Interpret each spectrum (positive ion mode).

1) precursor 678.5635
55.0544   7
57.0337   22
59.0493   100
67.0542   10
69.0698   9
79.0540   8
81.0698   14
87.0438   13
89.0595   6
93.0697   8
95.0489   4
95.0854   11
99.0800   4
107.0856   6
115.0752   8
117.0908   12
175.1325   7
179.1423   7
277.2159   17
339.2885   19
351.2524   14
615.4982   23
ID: Best ion formula, uncertain: C41H76NO6+. tR 3.9 min.
Peak formulas, by exact mass: 615.4982 C39H67O5+ (C2H9NO lost); 351.2524 C21H35O4+; 339.2885 C21H39O3+; 277.2159 C18H29O2+; 179.1423 C12H19O+; 175.1325 C9H19O3+; 117.0908 C6H13O2+; 115.0752 C6H11O2+; 107.0856 C8H11+; 95.0854 C7H11+; 93.0697 C7H9+; 87.0438 C4H7O2+; 81.0698 C6H9+; 79.0540 C6H7+; 69.0698 C5H9+; 67.0542 C5H7+; 59.0493 C3H7O+; 57.0337 C3H5O+; 55.0544 C4H7+

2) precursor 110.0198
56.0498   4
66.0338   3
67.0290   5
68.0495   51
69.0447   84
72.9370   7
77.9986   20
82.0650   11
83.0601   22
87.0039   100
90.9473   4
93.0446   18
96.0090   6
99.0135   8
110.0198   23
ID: No formula scored well. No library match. tR 3.9 min.

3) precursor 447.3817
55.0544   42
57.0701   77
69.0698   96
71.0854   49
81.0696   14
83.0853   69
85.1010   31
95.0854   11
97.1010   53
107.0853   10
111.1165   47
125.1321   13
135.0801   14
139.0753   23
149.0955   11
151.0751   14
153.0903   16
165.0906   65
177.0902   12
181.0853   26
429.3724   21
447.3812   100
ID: Composition C29H51O3+; not identified further. A better scan would help confirm this. tR 3.9 min.
Structure candidates for C29H50O3 [M+H]+, most likely first: Tocopherylquinone, CC1=C(C)C(=O)C(CCC(C)(O)CCCC(C)CCCC(C)CCCC(C)C)=C(C)C1=O, p=0.29; Cc1c(O)c(C)c2c(c1CO)OC(C)(CCCC(C)CCCC(C)CCCC(C)C)CC2, p=0.13; CC1=C(C)C2(O)OC(C)(CCCC(C)CCCC(C)CCCC(C)C)CCC2=C(C)C1=O, p=0.08; CC1=C(C)C2=C(CCC(C)(CCCC(C)CCCC(C)CCCC(C)C)O2)C(C)(O)C1=O, p=0.06; Cc1c(C)c2c(c(C)c1OO)CCC(C)(CCCC(C)CCCC(C)CCCC(C)C)O2, p=0.05; not listed, p=0.39
Peak formulas, by exact mass: 447.3812 C29H51O3+ (precursor); 429.3724 C29H49O2+ (H2O lost); 181.0853 C10H13O3+; 177.0902 C11H13O2+; 165.0906 C10H13O2+; 153.0903 C9H13O2+; 151.0751 C9H11O2+; 149.0955 C10H13O+; 139.0753 C8H11O2+; 135.0801 C9H11O+; 125.1321 C9H17+; 111.1165 C8H15+; 107.0853 C8H11+; 97.1010 C7H13+; 95.0854 C7H11+; 85.1010 C6H13+; 83.0853 C6H11+; 81.0696 C6H9+; 71.0854 C5H11+; 69.0698 C5H9+; 57.0701 C4H9+; 55.0544 C4H7+

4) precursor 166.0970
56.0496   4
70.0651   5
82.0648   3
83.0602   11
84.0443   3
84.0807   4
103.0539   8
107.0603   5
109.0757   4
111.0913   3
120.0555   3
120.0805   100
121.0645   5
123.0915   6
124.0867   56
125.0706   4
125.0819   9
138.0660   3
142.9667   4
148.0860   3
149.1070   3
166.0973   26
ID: Ion C8H12N3O+, likely [M+H]+ of C8H11N3O; structure open. tR 3.9 min.

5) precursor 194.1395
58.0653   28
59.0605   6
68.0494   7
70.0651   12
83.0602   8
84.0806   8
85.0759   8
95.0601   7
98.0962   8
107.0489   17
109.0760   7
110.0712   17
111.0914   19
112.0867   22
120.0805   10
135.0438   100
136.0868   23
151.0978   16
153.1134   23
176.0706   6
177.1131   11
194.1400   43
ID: Best ion formula, uncertain: C9H16N5+. tR 4.0 min.
Peak formulas, by exact mass: 194.1400 C9H16N5+ (precursor); 153.1134 C7H13N4+ (C2H3N lost); 151.0978 C7H11N4+ (C2H5N lost); 136.0868 C7H10N3+ (C2H6N2 lost); 112.0867 C5H10N3+ (C4H6N2 lost); 111.0914 C6H11N2+ (C3H5N3 lost); 110.0712 C5H8N3+ (C4H8N2 lost); 109.0760 C6H9N2+ (C3H7N3 lost); 98.0962 C6H12N+ (C3H4N4 lost); 95.0601 C5H7N2+ (C4H9N3 lost); 85.0759 C4H9N2+; 84.0806 C5H10N+; 83.0602 C4H7N2+; 70.0651 C4H8N+; 68.0494 C4H6N+; 59.0605 C2H7N2+; 58.0653 C3H8N+

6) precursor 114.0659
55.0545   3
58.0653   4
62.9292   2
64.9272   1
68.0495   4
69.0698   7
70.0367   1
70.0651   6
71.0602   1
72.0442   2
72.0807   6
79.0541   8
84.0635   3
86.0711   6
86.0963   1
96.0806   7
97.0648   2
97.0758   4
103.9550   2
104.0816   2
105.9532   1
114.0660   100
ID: Composition C4H8N3O+; not identified further. tR 4.0 min.

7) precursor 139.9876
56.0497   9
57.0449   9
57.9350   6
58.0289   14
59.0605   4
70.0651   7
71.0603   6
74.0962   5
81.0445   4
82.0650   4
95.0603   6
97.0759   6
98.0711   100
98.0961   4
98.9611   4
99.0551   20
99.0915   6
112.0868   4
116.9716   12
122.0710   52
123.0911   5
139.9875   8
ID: No formula scored well. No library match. tR 4.0 min.

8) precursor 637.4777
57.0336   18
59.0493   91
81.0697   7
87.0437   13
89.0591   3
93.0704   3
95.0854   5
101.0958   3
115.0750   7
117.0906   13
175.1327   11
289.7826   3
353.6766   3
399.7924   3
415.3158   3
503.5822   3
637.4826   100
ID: Best ion formula, uncertain: C39H66NaO5+. tR 4.0 min.
Peak formulas, by exact mass: 637.4826 C39H66NaO5+ (precursor); 175.1327 C9H19O3+; 117.0906 C6H13O2+; 115.0750 C6H11O2+; 95.0854 C7H11+; 87.0437 C4H7O2+; 81.0697 C6H9+; 59.0493 C3H7O+; 57.0336 C3H5O+

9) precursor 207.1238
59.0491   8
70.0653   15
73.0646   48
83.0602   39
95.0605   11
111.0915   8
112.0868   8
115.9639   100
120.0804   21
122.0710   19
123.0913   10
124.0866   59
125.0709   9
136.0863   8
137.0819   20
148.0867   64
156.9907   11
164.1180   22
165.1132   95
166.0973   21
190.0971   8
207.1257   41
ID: Ion C10H15N4O+, likely [M+H]+ of C10H14N4O; structure open. tR 4.1 min.
Peak formulas, by exact mass: 207.1257 C10H15N4O+ (precursor); 190.0971 C10H12N3O+ (NH3 lost); 166.0973 C8H12N3O+ (C2H3N lost); 165.1132 C8H13N4+ (C2H2O lost); 164.1180 C9H14N3+ (HNCO lost); 148.0867 C8H10N3+ (C2H5NO lost); 137.0819 C6H9N4+ (C4H6O lost); 136.0863 C7H10N3+ (C3H5NO lost); 125.0709 C6H9N2O+ (C4H6N2 lost); 124.0866 C6H10N3+ (C4H5NO lost); 123.0913 C7H11N2+ (C3H4N2O lost); 122.0710 C6H8N3+ (C4H7NO lost); 120.0804 C8H10N+ (C2H5N3O lost); 112.0868 C5H10N3+ (C5H5NO lost); 111.0915 C6H11N2+ (C4H4N2O lost); 95.0605 C5H7N2+; 83.0602 C4H7N2+; 73.0646 C4H9O+; 70.0653 C4H8N+; 59.0491 C3H7O+

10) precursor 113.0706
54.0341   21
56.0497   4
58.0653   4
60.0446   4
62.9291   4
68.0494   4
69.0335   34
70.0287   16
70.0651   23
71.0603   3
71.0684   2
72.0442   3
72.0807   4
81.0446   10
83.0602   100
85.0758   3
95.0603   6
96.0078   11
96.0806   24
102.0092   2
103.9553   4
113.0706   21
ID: Ion C5H9N2O+, likely [M+H]+ of C5H8N2O; structure open. tR 4.1 min.
Peak formulas, by exact mass: 113.0706 C5H9N2O+ (precursor); 95.0603 C5H7N2+ (H2O lost); 83.0602 C4H7N2+ (CH2O lost); 81.0446 C4H5N2+ (CH4O lost); 70.0651 C4H8N+ (HNCO lost); 70.0287 C3H4NO+ (C2H5N lost); 69.0335 C4H5O+ (CH4N2 lost); 60.0446 C2H6NO+ (C3H3N lost); 58.0653 C3H8N+ (C2HNO lost); 56.0497 C3H6N+ (C2H3NO lost); 54.0341 C3H4N+ (C2H5NO lost)

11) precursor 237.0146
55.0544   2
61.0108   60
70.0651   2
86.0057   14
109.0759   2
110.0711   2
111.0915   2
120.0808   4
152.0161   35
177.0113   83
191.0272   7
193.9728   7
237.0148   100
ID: [M+H]+ of C10H8N2OS2; best candidate, uncertain: 2-(4,5-dihydro-1,3-thiazol-2-yl)-1,3-benzothiazol-6-ol, Oc1ccc2nc(C3=NCCS3)sc2c1. tR 4.1 min.
Structure candidates for C10H8N2OS2 [M+H]+, most likely first: 2-(4,5-dihydro-1,3-thiazol-2-yl)-1,3-benzothiazol-6-ol, Oc1ccc2nc(C3=NCCS3)sc2c1, p=0.53; not listed, p=0.47
Peak formulas, by exact mass: 237.0148 C10H9N2OS2+ (precursor); 191.0272 C9H7N2OS+ (CH2S lost); 177.0113 C8H5N2OS+ (C2H4S lost); 152.0161 C7H6NOS+ (C3H3NS lost); 86.0057 C3H4NS+; 61.0108 C2H5S+

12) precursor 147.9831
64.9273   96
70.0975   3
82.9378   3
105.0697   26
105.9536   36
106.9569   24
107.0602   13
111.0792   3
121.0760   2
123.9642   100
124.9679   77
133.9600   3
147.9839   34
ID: Reads as inorganic or metal-containing ion. tR 4.1 min.

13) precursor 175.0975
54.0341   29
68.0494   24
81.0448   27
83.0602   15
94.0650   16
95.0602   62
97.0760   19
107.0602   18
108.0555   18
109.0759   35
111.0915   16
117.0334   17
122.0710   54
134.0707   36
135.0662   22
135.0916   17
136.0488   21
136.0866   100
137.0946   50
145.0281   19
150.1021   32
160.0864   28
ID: Composition C9H11N4+; not identified further. A better scan would help confirm this. tR 4.2 min.
Peak formulas, by exact mass: 136.0866 C7H10N3+ (C2HN lost); 135.0916 C8H11N2+ (CN2 lost); 135.0662 C6H7N4+ (C3H4 lost); 134.0707 C7H8N3+ (C2H3N lost); 122.0710 C6H8N3+ (C3H3N lost); 109.0759 C6H9N2+ (C3H2N2 lost); 108.0555 C5H6N3+ (C4H5N lost); 107.0602 C6H7N2+ (C3H4N2 lost); 97.0760 C5H9N2+ (C4H2N2 lost); 95.0602 C5H7N2+ (C4H4N2 lost); 94.0650 C6H8N+ (C3H3N3 lost); 83.0602 C4H7N2+ (C5H4N2 lost); 81.0448 C4H5N2+ (C5H6N2 lost); 68.0494 C4H6N+; 54.0341 C3H4N+

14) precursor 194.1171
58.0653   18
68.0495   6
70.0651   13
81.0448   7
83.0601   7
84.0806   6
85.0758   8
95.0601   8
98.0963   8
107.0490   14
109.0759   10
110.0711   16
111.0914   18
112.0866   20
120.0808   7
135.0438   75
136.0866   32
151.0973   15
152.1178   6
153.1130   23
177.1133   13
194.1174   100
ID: Composition C11H16NO2+; not identified further. tR 4.2 min.

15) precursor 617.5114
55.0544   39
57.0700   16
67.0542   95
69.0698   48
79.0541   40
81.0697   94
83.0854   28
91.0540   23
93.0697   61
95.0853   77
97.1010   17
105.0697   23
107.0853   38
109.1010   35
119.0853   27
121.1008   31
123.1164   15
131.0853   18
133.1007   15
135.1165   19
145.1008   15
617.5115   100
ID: Best ion formula, uncertain: C39H69O5+. tR 4.2 min.
Peak formulas, by exact mass: 617.5115 C39H69O5+ (precursor); 145.1008 C11H13+; 135.1165 C10H15+; 133.1007 C10H13+; 131.0853 C10H11+; 123.1164 C9H15+; 121.1008 C9H13+; 119.0853 C9H11+; 109.1010 C8H13+; 107.0853 C8H11+; 105.0697 C8H9+; 97.1010 C7H13+; 95.0853 C7H11+; 93.0697 C7H9+; 91.0540 C7H7+; 83.0854 C6H11+; 81.0697 C6H9+; 79.0541 C6H7+; 69.0698 C5H9+; 67.0542 C5H7+; 57.0700 C4H9+; 55.0544 C4H7+

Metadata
Species: Mus musculus
Mass spectrometer: Q Exactive
Preparation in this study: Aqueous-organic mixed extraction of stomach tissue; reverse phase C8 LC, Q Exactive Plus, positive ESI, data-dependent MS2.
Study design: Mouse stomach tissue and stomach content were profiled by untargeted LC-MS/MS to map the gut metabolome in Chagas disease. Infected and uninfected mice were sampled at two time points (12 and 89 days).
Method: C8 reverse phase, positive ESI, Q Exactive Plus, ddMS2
Material: stomach tissue
Title: Mice GIMap Stomach Positive
